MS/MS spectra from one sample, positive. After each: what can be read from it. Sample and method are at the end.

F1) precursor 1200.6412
m/z 70.066(100) <C4H8N+>;98.060(36) <C5H8NO+>;120.081(12) <C8H10N+>;126.055(54) <C6H8NO2+>;127.087(11) <C6H11N2O+>;155.082(31) <C7H11N2O2+>;167.118(12) <C9H15N2O+>;172.112(12) <C12H14N+>;195.112(21) <C10H15N2O2+>;212.103(7) <C9H14N3O3+>;226.119(41) <C10H16N3O3+>;309.156(13);341.182(12);438.237(20)
ID: Ion formula probably C59H86N13O14+. (p = 0.53). Eluted at 3.3 min.

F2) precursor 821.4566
m/z 70.065(100) <C4H8N+>;98.060(36) <C5H8NO+>;116.071(9) <C5H10NO2+>;120.081(36) <C8H10N+>;126.055(48) <C6H8NO2+>;149.096(7) <C10H13O+>;155.082(8) <C7H11N2O2+>;195.114(26) <C10H15N2O2+>;213.123(88) <C10H17N2O3+>;310.176(67) <C15H24N3O4+>;407.231(27);504.283(35) <C25H38N5O6+>;607.679(7);620.597(8)
ID: Ion C42H61N8O9+, likely [M+H]+ of C42H60N8O9; structure open. (p = 0.83). Eluted at 3.4 min.

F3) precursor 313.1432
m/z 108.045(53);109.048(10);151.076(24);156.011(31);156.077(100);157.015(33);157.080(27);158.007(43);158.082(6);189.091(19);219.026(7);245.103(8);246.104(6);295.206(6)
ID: The ion is C19H21O4+. This ion alone may not settle the call. Eluted at 3.6 min.

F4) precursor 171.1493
m/z 55.055(6) <C4H7+ (loss of C5H12N2O)>;72.045(58) <C3H6NO+ (loss of C6H13N)>;83.086(21) <C6H11+ (loss of C3H8N2O)>;86.097(11) <C5H12N+ (loss of C4H7NO)>;88.953(4);89.071(100) <C3H9N2O+ (loss of C6H10)>;107.951(6);120.024(3);125.961(3);130.967(16);143.085(5);148.019(4);148.977(38);171.149(99) <precursor>
ID: Ion C9H19N2O+, likely [M+H]+ of C9H18N2O; structure open. (p = 0.88). Eluted at 3.4 min.
Candidates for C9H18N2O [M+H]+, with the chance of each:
  3-Cyclohexyl-1,1-dimethylurea, CN(C)C(=O)NC1CCCCC1: 49%
  none of these: 51%

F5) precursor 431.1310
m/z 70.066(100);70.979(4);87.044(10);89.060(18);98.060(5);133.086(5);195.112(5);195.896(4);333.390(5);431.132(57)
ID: Fragments with one fitting formula: 89.060 C4H9O2+, 87.044 C4H7O2+, 70.066 C4H8N+. Tentative formulas, best first: C17H23N2O11+ 0.23. Eluted at 3.4 min.

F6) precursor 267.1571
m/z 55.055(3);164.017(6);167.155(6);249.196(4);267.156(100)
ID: Ion formula probably C13H24NaO4+. This ion alone may not settle the call. Eluted at 3.0 min.

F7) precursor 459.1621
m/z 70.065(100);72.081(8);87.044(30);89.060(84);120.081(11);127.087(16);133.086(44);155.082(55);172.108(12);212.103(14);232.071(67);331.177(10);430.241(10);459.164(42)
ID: Fragments with one fitting formula: 172.108 C7H14N3O2+, 155.082 C7H11N2O2+, 133.086 C6H13O3+, 127.087 C6H11N2O+, 120.081 C8H10N+, 89.060 C4H9O2+, 87.044 C4H7O2+, 72.081 C4H10N+, 70.065 C4H8N+. Tentative formulas, best first: C20H23N6O7+ 0.20. Eluted at 3.4 min.

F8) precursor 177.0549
m/z 91.054(2) <C7H7+ (loss of C3H2O3)>;93.070(4) <C7H9+ (loss of C3O3)>;103.054(2) <C8H7+ (loss of C2H2O3)>;105.070(2) <C8H9+ (loss of C2O3)>;106.041(6) <C7H6O+•>;107.085(2);119.049(2) <C8H7O+ (loss of C2H2O2)>;121.065(8) <C8H9O+ (loss of C2O2)>;130.065(15);131.086(2);134.060(5);149.060(7) <C9H9O2+ (loss of CO)>;149.097(3);177.055(100) <precursor>
ID: Ion C10H9O3+, likely [M+H]+ of C10H8O3; structure open. (p = 0.80). Eluted at 3.2 min.

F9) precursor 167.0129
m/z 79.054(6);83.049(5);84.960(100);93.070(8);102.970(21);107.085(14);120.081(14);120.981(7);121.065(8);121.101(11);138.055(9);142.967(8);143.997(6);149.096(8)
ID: Probably not a sample metabolite as such: calcium adduct ion, CaC5H7N2O2+. (p = 0.54). Eluted at 3.1 min.

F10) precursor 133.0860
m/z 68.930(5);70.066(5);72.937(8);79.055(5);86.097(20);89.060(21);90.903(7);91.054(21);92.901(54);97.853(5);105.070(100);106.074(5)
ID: Fragments with one fitting formula: 89.060 C4H9O2+. Eluted at 3.1 min.

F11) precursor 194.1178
m/z 58.066(20) <C3H8N+ (loss of C8H8O2)>;107.049(2);135.044(67) <C8H7O2+ (loss of C3H9N)>;135.081(2);138.067(4);149.097(2);194.118(100) <precursor>
ID: [M]+ of C11H16NO2; best candidate, uncertain: (4-carboxyphenyl)methyl-trimethylazanium, C[N+](C)(C)Cc1ccc(C(=O)O)cc1. (p = 0.56). Eluted at 3.2 min.
Candidates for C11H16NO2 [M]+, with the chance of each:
  (4-carboxyphenyl)methyl-trimethylazanium, C[N+](C)(C)Cc1ccc(C(=O)O)cc1: 56%
  (3-carboxyphenyl)methyl-trimethylazanium, C[N+](C)(C)Cc1cccc(C(=O)O)c1: 6%
  none of these: 38%

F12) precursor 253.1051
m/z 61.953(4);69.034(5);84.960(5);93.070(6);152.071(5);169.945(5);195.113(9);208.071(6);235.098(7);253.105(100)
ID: Ion formula probably C11H18NaO5+. This ion alone may not settle the call. Eluted at 3.1 min.

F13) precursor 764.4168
m/z 70.066(71) <C4H8N+>;304.199(59);331.212(15);350.205(56);403.270(72);417.282(43);430.280(13);449.274(32);516.353(91);518.295(14);550.320(13);631.379(13);649.389(46) <C30H54N6NaO8+ (loss of C4H5NO3)>;764.417(100) <precursor>
ID: Ion C34H59N7NaO11+, likely [M+Na]+ of C34H59N7O11; structure open. (p = 0.79). Eluted at 3.2 min.

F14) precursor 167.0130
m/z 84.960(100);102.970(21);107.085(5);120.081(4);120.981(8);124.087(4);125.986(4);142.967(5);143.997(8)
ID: Likely inorganic or metal-containing ion. (p = 0.80). Eluted at 3.6 min.

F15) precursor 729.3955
m/z 70.066(100) <C4H8N+>;98.060(45) <C5H8NO+>;101.071(9) <C4H9N2O+>;115.087(13) <C5H11N2O+>;126.055(47) <C6H8NO2+>;167.118(15) <C9H15N2O+>;195.113(25) <C10H15N2O2+>;198.124(11) <C9H16N3O2+>;226.119(45) <C10H16N3O3+>;227.103(10) <C10H15N2O4+>;323.172(10);341.182(11);438.235(22) <C20H32N5O6+>;535.288(11) <C25H39N6O7+ (loss of C10H14N2O2)>
ID: Ion C35H53N8O9+, likely [M+H]+ of C35H52N8O9; structure open. (p = 0.89). Eluted at 3.3 min.
Candidates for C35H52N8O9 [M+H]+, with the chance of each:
  NC(=O)CCC(NC(=O)C1CCCN1C(=O)C1CCCN1C(=O)C1CCCN1C(=O)C1CCCN1C(=O)C1CCCN1)C(=O)N1CCCC1C(=O)O (in silico): 15%
  none of these: 85%

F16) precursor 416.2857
m/z 58.066(8);63.967(5);70.066(40);89.060(100) <C4H9O2+>;117.091(8) <C6H13O2+>;123.117(5) <C9H15+>;125.100(7);130.137(6);133.077(6);133.086(44) <C6H13O3+>;176.854(5);207.124(5) <C9H19O5+>
ID: Ion formula probably C18H42NO9+. (p = 0.51). Eluted at 3.1 min.

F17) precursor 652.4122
m/z 70.066(12);87.044(14) <C4H7O2+>;89.060(100) <C4H9O2+>;131.070(4) <C6H11O3+>;133.086(56) <C6H13O3+>;177.113(10) <C8H17O4+>
ID: Ion formula probably C28H62NO15+. Likely class: Organooxygen compounds. (p = 0.90). Eluted at 3.1 min.

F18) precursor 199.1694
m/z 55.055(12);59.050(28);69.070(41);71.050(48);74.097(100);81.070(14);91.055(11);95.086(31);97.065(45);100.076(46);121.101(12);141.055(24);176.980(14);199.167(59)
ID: Fragments with one fitting formula: 97.065 C6H9O+, 95.086 C7H11+, 81.070 C6H9+, 71.050 C4H7O+, 69.070 C5H9+, 59.050 C3H7O+, 55.055 C4H7+. Eluted at 3.5 min.

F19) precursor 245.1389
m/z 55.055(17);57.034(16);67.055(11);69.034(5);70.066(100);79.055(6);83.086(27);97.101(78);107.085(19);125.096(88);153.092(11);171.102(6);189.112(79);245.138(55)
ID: Neutral losses: C6H10O5 to 83.086. Fragments with one fitting formula: 171.102 C9H15O3+, 153.092 C9H13O2+, 125.096 C8H13O+, 107.085 C8H11+, 97.101 C7H13+, 83.086 C6H11+, 79.055 C6H7+, 70.066 C4H8N+, 67.055 C5H7+, 57.034 C3H5O+, 55.055 C4H7+. Eluted at 3.0 min.

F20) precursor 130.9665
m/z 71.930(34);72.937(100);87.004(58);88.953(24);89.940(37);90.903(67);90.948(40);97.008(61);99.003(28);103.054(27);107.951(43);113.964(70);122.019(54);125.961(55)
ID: Probably not a sample metabolite as such: iron adduct ion, FeC2H5NO2+. (p = 0.97). Eluted at 3.4 min.

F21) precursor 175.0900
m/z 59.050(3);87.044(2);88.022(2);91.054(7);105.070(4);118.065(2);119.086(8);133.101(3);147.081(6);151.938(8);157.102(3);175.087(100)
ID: Fragments with one fitting formula: 59.050 C3H7O+. Eluted at 3.1 min.

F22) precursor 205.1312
m/z 84.045(6) <C4H6NO+ (loss of C6H12NNa)>;84.960(13);95.049(4) <C6H7O+ (loss of C4H11N2Na)>;105.070(4) <C8H9+ (loss of C2H9N2NaO)>;120.081(3);122.131(4);126.055(13);138.055(19);145.102(5);159.080(6);159.117(12);166.909(4);178.121(90) <C9H17NNaO+ (loss of HCN)>;205.132(100) <precursor>
ID: The ion is C10H18N2NaO+. A better scan would help confirm this. (p = 0.92). Eluted at 3.3 min.

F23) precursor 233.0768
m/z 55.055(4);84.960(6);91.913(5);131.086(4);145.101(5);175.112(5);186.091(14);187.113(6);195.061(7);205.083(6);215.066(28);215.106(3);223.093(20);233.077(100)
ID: [M+H]+ of C8H12N2O6, probably kifunensine, O=C1NC2C(O)C(O)C(O)C(CO)N2C1=O. Eluted at 3.2 min.

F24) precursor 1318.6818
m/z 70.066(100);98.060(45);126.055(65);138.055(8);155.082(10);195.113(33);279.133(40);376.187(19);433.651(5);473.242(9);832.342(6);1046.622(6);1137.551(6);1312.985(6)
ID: Fragments with one fitting formula: 155.082 C7H11N2O2+, 138.055 C7H8NO2+, 126.055 C6H8NO2+, 98.060 C5H8NO+, 70.066 C4H8N+. Eluted at 3.4 min.

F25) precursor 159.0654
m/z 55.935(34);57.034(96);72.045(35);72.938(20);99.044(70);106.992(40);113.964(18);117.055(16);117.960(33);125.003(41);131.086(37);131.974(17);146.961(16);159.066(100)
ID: Ion formula probably C7H11O4+. Eluted at 3.7 min.

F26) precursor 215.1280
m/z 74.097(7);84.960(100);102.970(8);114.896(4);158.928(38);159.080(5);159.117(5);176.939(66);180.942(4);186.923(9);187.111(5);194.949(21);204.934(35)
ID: Likely inorganic or metal-containing ion. (p = 0.80). Eluted at 3.6 min.

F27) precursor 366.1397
m/z 61.029(4);70.066(4) <C4H8N+>;84.045(6) <C4H6NO+>;91.039(5) <C3H7O3+>;96.045(4) <C5H6NO+>;98.060(5) <C5H8NO+>;126.055(23) <C6H8NO2+>;138.055(100) <C7H8NO2+>;139.058(4);144.066(13) <C6H10NO3+>;168.066(29) <C8H10NO3+ (loss of C6H14O7)>;186.076(19) <C8H12NO4+ (loss of C6H12O6)>;204.087(21) <C8H14NO5+ (loss of C6H10O5)>;366.140(5) <precursor>
ID: Tentatively Gal.beta.1-4GlcNAc, CC(=O)NC1C(O)OC(CO)C(OC2OC(CO)C(O)C(O)C2O)C1O or a related isomer (C14H25NO11, [M+H-H2O]+). (p = 0.65). Eluted at 3.3 min.
Candidates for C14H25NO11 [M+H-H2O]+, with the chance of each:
  Gal.beta.1-4GlcNAc, CC(=O)NC1C(O)OC(CO)C(OC2OC(CO)C(O)C(O)C2O)C1O: 65%
  Glycan Lacto-N-biose, CC(=O)NC1C(O)OC(CO)C(O)C1OC1OC(CO)C(O)C(O)C1O: 6%
  none of these: 29%

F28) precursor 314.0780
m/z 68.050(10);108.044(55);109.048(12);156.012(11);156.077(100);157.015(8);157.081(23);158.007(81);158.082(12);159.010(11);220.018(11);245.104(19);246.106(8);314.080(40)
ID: Fragments with one fitting formula: 158.082 C7H12NO3+, 156.077 C6H10N3O2+, 108.044 C6H6NO+, 68.050 C4H6N+. Eluted at 3.6 min.

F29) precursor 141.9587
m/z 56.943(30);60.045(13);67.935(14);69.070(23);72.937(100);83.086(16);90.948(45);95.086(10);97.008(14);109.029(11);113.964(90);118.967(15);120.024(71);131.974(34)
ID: Likely inorganic or metal-containing ion. (p = 0.80). Eluted at 3.5 min.

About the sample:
Organism: Homo sapiens
Acquired on: Q Exactive
Study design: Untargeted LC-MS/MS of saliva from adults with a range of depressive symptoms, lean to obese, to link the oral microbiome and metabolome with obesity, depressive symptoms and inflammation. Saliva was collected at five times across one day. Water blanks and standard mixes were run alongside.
Material: saliva
Extract: 80% methanol
Time: 16:00 h
Title: SEED - Saliva Dataset
